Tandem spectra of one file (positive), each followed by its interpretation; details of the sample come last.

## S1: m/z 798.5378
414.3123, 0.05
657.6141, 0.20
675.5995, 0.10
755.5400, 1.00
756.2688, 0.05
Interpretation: Composition C45H78NNaO7P+; not identified further. This scan alone may not settle the call. Retention time: 55.4 min.

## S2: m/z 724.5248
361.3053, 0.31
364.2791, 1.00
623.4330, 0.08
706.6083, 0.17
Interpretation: Composition C41H75NO7P+; not identified further. This scan alone may not settle the call. Retention time: 55.4 min.

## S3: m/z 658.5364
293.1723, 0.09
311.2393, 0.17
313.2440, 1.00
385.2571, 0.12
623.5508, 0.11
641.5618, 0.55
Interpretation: Composition C41H72NO5+; not identified further. This scan alone may not settle the call. Some main peaks are unassigned, so the spectrum may be mixed. Retention time: 55.5 min.

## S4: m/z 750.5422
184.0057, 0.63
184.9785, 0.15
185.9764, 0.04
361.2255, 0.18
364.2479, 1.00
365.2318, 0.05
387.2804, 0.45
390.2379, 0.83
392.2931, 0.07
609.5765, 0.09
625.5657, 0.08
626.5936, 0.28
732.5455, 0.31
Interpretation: Best ion formula, uncertain: C43H77NO7P+. This scan alone may not settle the call. Retention time: 55.5 min.

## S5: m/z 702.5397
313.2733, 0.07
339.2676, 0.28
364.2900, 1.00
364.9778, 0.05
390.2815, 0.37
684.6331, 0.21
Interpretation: Best ion formula, uncertain: C39H77NO7P+. This scan alone may not settle the call. Retention time: 55.5 min.

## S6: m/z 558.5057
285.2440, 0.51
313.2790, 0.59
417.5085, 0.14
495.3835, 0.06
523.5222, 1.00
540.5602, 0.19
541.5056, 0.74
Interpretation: Best ion formula, uncertain: C33H68NO5+. Some main peaks are unassigned, so the spectrum may be mixed. Retention time: 55.6 min.

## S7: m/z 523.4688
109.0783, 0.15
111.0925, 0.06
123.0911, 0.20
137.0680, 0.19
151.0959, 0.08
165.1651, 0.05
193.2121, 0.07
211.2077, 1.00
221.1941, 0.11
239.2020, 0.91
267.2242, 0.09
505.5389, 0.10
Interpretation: Composition C33H63O4+; not identified further. This scan alone may not settle the call. Retention time: 55.6 min.

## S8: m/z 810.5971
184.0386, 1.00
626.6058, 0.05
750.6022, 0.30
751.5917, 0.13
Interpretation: Likely formula C46H84NO8P ([M+H]+, ion C46H85NO8P+). Likely class: Glycerophospholipids. Retention time: 55.6 min.

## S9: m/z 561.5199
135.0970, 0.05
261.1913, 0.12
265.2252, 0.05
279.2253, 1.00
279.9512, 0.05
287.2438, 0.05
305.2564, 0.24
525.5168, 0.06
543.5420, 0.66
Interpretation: Best ion formula, uncertain: C37H69O3+. This scan alone may not settle the call. Some main peaks are unassigned, so the spectrum may be mixed. Retention time: 55.8 min.

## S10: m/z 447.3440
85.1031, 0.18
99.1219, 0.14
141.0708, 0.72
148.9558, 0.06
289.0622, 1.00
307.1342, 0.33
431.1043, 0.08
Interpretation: Best ion formula, uncertain: C28H47O4+. Some main peaks are unassigned, so the spectrum may be mixed. Retention time: 56.0 min.

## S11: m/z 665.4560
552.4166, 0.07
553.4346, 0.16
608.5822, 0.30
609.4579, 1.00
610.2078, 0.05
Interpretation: Best ion formula, uncertain: C42H64O4P+. What was isolated is the M+2 isotope of that ion. Retention time: 56.0 min.

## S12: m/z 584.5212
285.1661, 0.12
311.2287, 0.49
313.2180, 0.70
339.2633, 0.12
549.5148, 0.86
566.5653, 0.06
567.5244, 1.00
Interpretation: Best ion formula, uncertain: C35H70NO5+. Retention time: 56.0 min.

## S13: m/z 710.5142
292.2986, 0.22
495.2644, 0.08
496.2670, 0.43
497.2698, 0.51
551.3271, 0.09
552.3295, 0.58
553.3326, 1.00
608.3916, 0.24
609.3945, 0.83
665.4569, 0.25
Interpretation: Neutral losses: C2H7N to 665.4569. Candidate ion formulas, none certain: C40H72NO9+ (73% of fragment height). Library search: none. Retention time: 56.0 min.

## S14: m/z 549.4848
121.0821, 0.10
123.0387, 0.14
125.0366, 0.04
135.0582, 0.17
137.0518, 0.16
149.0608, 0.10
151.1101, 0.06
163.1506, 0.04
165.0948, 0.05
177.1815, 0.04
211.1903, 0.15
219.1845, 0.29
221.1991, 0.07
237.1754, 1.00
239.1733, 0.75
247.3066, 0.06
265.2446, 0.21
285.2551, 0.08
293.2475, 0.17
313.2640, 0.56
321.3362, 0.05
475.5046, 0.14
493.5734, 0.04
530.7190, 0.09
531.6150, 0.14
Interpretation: Composition C35H65O4+; not identified further. This scan alone may not settle the call. Some main peaks are unassigned, so the spectrum may be mixed. Retention time: 56.1 min.

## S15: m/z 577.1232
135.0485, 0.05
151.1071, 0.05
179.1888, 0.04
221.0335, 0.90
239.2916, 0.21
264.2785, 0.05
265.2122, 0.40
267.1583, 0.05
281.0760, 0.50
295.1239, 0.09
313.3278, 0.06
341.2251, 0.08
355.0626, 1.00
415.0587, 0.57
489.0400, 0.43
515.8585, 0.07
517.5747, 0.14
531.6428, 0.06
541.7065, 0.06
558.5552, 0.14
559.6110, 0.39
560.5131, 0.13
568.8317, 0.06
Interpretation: Likely siloxane background ion. This scan alone may not settle the call. Retention time: 56.1 min.

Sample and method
Source: Mus musculus
Instrument: LTQ Orbitrap Velos Pro
Run details: material: lung; method: lipidomics LC-MS/MS positive mode, LTQ Orbitrap Velos Pro; time: 7 days; treatment: mock inoculation (PBS)
Project: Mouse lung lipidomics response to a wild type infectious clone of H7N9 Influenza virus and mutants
